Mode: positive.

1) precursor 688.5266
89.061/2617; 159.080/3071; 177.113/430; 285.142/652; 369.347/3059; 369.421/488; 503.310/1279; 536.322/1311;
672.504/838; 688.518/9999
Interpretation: Ion formula probably C34H74NO12+. The call may need more than this one scan. Elutes at 9.7 min.

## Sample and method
MS platform: 6560 Q-TOF LC/MS
Preparation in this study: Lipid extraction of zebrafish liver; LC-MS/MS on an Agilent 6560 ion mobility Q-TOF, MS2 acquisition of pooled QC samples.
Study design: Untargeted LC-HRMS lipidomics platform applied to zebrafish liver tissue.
Run type: pooled QC
Study: Lipidomics of zebrafish liver tissues
